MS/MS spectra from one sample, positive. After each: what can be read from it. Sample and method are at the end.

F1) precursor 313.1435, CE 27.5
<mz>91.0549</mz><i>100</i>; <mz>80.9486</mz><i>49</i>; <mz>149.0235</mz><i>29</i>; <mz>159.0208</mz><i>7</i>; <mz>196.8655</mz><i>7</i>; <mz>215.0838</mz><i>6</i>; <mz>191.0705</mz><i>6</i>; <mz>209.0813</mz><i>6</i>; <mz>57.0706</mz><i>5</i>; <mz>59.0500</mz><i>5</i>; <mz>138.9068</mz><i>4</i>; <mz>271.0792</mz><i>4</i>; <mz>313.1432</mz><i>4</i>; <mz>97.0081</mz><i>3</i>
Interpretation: Likely Benzyl butyl phthalate, CCCCOC(=O)c1ccccc1C(=O)OCc1ccccc1 or a close isomer (C19H20O4, [M+H]+). Class: Benzene and substituted derivatives. Confidence 0.80. The spectrum may be mixed. Eluted at 1.0 min.
Chance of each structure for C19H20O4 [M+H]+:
  Benzyl butyl phthalate, CCCCOC(=O)c1ccccc1C(=O)OCc1ccccc1, p=0.80
  something else, p=0.20
Peak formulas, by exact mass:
  57.0706: C4H9+
  59.0500: C3H7O+
  91.0549: C7H7+
  149.0235: C8H5O3+
  191.0705: C11H11O3+
  209.0813: C11H13O4+
  313.1432: C19H21O4+ (precursor)

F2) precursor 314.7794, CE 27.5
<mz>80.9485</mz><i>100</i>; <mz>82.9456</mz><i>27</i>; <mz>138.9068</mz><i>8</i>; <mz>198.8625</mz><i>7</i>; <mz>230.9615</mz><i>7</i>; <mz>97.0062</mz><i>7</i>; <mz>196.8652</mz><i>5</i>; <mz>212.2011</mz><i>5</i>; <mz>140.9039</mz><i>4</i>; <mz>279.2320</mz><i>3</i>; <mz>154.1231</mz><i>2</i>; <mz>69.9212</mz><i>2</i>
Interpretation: Reads as inorganic or metal-containing ion. Confidence 0.80. The spectrum may be mixed. Eluted at 1.0 min.

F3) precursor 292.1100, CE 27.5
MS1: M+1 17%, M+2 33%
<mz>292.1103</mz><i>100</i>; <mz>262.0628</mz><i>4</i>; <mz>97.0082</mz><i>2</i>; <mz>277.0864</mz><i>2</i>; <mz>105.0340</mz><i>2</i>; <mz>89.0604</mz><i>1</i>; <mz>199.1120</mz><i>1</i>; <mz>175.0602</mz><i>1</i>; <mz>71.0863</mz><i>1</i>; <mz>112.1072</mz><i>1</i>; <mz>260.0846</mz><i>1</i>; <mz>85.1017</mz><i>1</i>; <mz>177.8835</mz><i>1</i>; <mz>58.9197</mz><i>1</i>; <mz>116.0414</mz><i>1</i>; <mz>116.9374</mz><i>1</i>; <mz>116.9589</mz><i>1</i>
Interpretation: Neutral losses: CH4O to 260.0846. Low-mass fragments fit 85.1017 C6H13+. Tentative formulas, best first: C15H19NO3P+ 0.10. Eluted at 1.0 min.

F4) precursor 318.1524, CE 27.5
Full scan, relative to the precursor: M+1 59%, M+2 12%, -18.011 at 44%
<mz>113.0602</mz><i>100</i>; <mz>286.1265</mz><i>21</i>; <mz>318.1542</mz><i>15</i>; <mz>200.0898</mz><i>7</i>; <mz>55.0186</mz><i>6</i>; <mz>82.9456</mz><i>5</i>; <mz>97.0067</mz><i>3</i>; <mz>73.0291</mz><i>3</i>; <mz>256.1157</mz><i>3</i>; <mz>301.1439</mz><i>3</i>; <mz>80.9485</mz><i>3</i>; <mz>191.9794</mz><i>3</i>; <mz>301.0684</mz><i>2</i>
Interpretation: Neutral losses: CH4O to 286.1265. Low-mass fragments fit 113.0602 C6H9O2+. Eluted at 1.0 min.

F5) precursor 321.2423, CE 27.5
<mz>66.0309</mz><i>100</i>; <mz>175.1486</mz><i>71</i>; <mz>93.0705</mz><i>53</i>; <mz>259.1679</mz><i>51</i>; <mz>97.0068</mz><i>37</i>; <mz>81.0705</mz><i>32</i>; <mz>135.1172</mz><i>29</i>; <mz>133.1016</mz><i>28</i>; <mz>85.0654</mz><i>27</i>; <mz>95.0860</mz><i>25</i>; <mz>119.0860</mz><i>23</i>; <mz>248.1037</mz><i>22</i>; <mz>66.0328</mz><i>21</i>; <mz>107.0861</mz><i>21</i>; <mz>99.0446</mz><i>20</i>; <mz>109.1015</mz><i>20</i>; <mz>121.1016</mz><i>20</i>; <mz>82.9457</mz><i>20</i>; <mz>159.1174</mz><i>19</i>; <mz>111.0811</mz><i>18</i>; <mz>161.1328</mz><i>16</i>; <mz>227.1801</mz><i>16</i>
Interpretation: Low-mass fragments fit 161.1328 C12H17+, 159.1174 C12H15+, 135.1172 C10H15+, 133.1016 C10H13+, 121.1016 C9H13+, 119.0860 C9H11+, 111.0811 C7H11O+, 109.1015 C8H13+, 107.0861 C8H11+, 99.0446 C5H7O2+, 95.0860 C7H11+, 93.0705 C7H9+, 85.0654 C5H9O+, 81.0705 C6H9+. The spectrum may be mixed. Eluted at 1.0 min.

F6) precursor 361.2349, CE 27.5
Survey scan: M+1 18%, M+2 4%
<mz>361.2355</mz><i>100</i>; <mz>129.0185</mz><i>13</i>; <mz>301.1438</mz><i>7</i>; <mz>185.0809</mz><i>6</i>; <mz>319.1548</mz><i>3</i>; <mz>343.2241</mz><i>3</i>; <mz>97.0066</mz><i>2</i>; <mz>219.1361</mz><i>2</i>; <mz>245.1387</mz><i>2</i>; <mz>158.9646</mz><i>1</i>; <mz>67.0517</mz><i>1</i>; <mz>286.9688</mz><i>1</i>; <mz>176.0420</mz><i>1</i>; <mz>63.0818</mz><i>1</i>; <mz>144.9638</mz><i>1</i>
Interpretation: Best ion formula, uncertain: C20H34NaO4+. This ion alone may not settle the call. Confidence 0.76. Eluted at 1.0 min.
Peak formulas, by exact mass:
  129.0185: C5H5O4+
  185.0809: C9H13O4+
  219.1361: C12H20NaO2+
  361.2355: C20H34NaO4+ (precursor)

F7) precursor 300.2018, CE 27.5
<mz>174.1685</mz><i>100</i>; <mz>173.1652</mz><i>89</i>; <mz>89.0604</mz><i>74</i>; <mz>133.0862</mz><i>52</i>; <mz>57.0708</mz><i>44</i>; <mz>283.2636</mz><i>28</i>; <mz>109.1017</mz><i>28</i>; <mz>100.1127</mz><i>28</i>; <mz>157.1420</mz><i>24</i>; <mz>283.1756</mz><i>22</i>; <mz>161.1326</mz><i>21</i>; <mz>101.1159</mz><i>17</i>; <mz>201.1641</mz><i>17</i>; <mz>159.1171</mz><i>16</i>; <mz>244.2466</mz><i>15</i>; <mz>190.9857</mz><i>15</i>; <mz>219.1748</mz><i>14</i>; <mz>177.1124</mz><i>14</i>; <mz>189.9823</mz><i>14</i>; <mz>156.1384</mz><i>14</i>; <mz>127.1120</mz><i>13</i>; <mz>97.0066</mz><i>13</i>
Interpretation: Best ion formula, uncertain: C12H30NO7+. A better scan would help confirm this. The spectrum may be mixed. Eluted at 1.0 min.

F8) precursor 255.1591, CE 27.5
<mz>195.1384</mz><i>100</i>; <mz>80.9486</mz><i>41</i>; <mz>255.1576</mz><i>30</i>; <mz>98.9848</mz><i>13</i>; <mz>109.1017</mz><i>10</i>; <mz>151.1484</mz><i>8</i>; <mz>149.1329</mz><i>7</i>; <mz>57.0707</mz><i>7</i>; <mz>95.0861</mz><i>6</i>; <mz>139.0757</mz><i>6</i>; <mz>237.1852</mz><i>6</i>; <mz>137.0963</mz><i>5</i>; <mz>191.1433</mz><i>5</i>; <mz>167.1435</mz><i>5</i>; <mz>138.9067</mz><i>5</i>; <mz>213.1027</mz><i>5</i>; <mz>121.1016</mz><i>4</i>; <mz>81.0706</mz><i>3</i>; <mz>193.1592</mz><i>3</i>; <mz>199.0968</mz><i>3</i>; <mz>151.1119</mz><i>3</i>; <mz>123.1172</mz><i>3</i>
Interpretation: C14H23O4+; most likely C14H22O4 as [M+H]+. No structure assigned. Confidence 0.87. The spectrum may be mixed. Eluted at 1.1 min.
Peak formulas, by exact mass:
  57.0707: C4H9+
  95.0861: C7H11+
  109.1017: C8H13+
  121.1016: C9H13+
  137.0963: C9H13O+
  139.0757: C8H11O2+
  149.1329: C11H17+
  151.1484: C11H19+
  167.1435: C11H19O+
  191.1433: C13H19O+
  195.1384: C12H19O2+
  255.1576: C14H23O4+ (precursor)

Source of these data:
Sample origin: Homo sapiens
Mass spectrometer: Thermo Q Exactive Orbitrap
Preparation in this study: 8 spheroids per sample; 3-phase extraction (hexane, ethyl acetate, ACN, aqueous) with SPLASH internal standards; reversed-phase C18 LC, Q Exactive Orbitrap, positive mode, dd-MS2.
Strain: TERT-hWA
Material: Adipocyte spheroids
Method: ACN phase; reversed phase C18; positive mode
Extract: ACN phase
Treatment: adipogenic differentiation cocktail
Time: day 6
Title: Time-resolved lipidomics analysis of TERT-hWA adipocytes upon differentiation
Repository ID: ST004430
